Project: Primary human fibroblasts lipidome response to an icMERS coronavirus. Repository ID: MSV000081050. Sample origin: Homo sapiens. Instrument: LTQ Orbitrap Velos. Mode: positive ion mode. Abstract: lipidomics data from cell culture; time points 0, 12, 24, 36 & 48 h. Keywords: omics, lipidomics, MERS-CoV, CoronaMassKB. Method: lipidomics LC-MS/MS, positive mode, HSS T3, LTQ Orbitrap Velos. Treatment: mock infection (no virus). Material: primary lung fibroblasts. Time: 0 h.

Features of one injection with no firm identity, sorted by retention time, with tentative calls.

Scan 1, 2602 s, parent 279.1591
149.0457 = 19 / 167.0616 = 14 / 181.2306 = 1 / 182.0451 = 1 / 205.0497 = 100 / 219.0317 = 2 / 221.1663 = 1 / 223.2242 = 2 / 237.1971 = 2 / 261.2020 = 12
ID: Composition C16H23O4+; not identified further. A better scan would help confirm this. Much of the strong signal is not assigned to this ion.

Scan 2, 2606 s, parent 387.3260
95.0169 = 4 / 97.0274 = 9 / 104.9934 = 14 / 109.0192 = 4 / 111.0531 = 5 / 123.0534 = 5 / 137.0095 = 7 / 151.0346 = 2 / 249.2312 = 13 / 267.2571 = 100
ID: Composition C26H43O2+; not identified further. A better scan would help confirm this. Much of the strong signal is not assigned to this ion.

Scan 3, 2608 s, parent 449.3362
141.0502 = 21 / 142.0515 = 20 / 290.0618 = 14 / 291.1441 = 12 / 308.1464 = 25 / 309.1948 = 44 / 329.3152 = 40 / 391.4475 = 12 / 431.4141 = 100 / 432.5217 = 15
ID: Best ion formula, uncertain: C26H45N2O4+. A better scan would help confirm this. Much of the strong signal is not assigned to this ion.

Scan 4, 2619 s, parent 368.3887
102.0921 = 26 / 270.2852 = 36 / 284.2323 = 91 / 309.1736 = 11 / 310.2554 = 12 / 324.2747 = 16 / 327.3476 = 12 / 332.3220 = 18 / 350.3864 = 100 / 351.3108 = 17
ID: Best ion formula, uncertain: C24H50NO+. A better scan would help confirm this.

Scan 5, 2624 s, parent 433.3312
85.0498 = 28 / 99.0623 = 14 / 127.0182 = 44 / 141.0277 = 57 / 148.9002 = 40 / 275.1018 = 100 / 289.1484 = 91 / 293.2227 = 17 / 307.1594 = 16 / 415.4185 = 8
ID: Best ion formula, uncertain: C27H45O4+. A better scan would help confirm this. Much of the strong signal is not assigned to this ion.

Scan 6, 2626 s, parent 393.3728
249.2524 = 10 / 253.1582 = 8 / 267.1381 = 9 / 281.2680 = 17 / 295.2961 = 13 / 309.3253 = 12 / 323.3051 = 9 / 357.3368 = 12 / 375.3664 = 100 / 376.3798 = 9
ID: Best ion formula, uncertain: C26H49O2+.

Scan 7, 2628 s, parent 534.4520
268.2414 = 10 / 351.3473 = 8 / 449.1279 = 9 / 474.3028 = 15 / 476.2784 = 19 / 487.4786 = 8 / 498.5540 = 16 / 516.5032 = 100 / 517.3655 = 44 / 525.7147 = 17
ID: Best ion formula, uncertain: C33H60NO4+. A better scan would help confirm this. Much of the strong signal is not assigned to this ion.

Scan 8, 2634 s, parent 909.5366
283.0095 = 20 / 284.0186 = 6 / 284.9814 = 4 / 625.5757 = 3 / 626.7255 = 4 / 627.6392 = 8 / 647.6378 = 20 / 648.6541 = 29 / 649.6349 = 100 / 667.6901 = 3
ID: Best ion formula, uncertain: C47H81NaO13P+. The selected precursor is its M+2 isotope peak.

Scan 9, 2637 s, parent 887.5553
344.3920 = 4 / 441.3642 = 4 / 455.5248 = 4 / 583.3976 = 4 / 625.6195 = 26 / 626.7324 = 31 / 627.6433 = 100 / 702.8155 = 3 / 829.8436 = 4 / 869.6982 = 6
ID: Best ion formula, uncertain: C47H82O13P+. The selected precursor is its M+2 isotope peak.

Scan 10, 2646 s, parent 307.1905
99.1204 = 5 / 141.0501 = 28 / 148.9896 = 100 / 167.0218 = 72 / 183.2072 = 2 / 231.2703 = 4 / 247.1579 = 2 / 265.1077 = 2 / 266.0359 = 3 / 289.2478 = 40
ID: Composition C18H27O4+; not identified further. A better scan would help confirm this. Much of the strong signal is not assigned to this ion.

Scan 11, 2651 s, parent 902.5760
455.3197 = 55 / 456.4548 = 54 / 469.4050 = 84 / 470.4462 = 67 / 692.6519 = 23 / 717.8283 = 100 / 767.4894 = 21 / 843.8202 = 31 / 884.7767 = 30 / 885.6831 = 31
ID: Best ion formula, uncertain: C47H85NO13P+. This ion alone may not settle the call.

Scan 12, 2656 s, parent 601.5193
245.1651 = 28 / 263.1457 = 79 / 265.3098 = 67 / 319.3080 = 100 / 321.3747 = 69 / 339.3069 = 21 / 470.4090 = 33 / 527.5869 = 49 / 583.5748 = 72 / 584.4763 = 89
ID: Best ion formula, uncertain: C39H69O4+. Much of the strong signal is not assigned to this ion.

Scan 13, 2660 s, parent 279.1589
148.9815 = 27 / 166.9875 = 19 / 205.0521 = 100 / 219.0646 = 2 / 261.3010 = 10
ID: Best ion formula, uncertain: C16H23O4+. Much of the strong signal is not assigned to this ion.

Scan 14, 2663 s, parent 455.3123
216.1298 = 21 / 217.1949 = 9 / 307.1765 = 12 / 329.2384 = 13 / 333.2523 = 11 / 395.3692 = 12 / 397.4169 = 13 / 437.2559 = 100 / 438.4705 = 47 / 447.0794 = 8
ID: Best ion formula, uncertain: C27H44NaO4+. A better scan would help confirm this.

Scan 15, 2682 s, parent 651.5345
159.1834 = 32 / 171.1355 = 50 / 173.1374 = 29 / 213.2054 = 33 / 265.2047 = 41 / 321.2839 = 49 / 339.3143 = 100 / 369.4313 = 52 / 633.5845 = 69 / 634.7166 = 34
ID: Composition C43H71O4+; not identified further. A better scan would help confirm this. Much of the strong signal is not assigned to this ion.

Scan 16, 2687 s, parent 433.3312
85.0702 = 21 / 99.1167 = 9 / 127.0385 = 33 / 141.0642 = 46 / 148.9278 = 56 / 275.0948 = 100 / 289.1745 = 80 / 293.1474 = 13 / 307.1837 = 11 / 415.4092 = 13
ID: Best ion formula, uncertain: C27H45O4+. A better scan would help confirm this. Much of the strong signal is not assigned to this ion.

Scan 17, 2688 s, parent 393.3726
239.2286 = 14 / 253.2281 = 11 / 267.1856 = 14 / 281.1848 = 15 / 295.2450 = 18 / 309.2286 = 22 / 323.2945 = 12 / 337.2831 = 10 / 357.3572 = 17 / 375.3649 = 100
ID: Best ion formula, uncertain: C26H49O2+.

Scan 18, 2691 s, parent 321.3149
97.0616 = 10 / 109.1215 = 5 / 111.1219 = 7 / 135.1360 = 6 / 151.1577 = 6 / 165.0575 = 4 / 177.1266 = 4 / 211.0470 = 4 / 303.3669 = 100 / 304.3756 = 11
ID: Best ion formula, uncertain: C22H41O+. A better scan would help confirm this. Much of the strong signal is not assigned to this ion.

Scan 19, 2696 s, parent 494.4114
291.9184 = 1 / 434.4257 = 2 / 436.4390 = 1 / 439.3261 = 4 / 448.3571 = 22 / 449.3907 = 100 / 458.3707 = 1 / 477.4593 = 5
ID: Precursor loses CH3NO to 449.3907. Tentative formulas, best first: C32H52N3O+ 0.14.

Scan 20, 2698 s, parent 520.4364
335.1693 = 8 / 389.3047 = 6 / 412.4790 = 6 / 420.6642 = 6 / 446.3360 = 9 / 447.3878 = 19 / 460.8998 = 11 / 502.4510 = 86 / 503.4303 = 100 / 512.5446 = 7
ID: Best ion formula, uncertain: C32H58NO4+.

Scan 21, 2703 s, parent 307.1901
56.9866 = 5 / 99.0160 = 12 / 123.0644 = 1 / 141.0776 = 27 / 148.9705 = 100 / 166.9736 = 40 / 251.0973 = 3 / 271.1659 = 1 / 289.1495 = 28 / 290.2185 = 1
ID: Composition C18H27O4+; not identified further. A better scan would help confirm this. Much of the strong signal is not assigned to this ion.

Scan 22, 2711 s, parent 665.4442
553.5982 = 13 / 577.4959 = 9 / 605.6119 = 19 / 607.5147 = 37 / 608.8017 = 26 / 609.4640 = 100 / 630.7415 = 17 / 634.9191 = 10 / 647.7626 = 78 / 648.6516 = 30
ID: Best ion formula, uncertain: C39H58FN4O4+. A better scan would help confirm this. Much of the strong signal is not assigned to this ion.

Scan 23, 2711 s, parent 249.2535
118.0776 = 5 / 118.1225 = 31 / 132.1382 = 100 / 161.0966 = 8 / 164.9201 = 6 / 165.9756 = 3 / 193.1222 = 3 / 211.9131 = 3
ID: By mass alone: 132.1382 C7H18NO+, 118.1225 C6H16NO+.

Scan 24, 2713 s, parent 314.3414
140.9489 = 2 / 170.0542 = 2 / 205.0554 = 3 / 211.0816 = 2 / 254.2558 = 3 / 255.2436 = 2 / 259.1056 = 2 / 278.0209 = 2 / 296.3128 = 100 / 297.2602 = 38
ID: Best ion formula, uncertain: C20H44NO+. A better scan would help confirm this.

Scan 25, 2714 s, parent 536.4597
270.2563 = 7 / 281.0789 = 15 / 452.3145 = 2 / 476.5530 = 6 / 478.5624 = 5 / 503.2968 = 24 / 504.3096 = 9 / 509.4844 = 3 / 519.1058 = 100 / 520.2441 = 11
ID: Reads as siloxane background ion. A better scan would help confirm this.

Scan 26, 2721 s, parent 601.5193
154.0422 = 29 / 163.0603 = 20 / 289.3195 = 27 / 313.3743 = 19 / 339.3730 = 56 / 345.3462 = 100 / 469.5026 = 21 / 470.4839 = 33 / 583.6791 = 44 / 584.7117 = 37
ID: Best ion formula, uncertain: C39H69O4+. A better scan would help confirm this. Much of the strong signal is not assigned to this ion.

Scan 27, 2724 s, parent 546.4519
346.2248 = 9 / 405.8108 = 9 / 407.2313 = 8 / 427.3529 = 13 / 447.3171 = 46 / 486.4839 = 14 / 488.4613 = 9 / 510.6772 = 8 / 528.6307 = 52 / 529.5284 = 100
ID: Best ion formula, uncertain: C34H60NO4+. A better scan would help confirm this. Much of the strong signal is not assigned to this ion.

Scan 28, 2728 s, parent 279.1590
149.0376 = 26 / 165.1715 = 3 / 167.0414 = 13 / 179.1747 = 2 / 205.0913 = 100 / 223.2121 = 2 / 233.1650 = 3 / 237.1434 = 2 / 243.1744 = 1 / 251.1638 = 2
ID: Composition C16H23O4+; not identified further. A better scan would help confirm this. Much of the strong signal is not assigned to this ion.

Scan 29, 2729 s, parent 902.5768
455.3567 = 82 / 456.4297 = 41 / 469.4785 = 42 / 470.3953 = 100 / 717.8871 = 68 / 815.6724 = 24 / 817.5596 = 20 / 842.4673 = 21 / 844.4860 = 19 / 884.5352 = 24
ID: Best ion formula, uncertain: C47H85NO13P+. A better scan would help confirm this.

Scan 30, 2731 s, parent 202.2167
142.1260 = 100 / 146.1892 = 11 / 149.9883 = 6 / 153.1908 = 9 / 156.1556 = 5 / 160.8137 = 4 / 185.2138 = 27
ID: Best ion formula, uncertain: C12H28NO+. Much of the strong signal is not assigned to this ion.

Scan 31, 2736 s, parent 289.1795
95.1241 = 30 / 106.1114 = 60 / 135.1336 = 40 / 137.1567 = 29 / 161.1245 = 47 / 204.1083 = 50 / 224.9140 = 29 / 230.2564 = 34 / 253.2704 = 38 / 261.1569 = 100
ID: Best ion formula, uncertain: C18H25O3+. This ion alone may not settle the call. Much of the strong signal is not assigned to this ion.

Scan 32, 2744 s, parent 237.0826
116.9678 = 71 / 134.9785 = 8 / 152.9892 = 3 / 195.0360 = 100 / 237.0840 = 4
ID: Reads as calcium adduct ion (CaC8H21O3S+).

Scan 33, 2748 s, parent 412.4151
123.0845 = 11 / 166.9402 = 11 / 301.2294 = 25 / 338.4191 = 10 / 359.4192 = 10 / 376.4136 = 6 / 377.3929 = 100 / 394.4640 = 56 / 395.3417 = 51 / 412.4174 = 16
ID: Best ion formula, uncertain: C26H54NO2+. A better scan would help confirm this. Much of the strong signal is not assigned to this ion.

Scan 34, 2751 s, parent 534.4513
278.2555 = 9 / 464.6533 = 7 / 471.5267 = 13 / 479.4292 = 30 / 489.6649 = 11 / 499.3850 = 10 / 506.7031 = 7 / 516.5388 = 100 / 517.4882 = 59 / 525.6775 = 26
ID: Best ion formula, uncertain: C33H60NO4+. Much of the strong signal is not assigned to this ion.
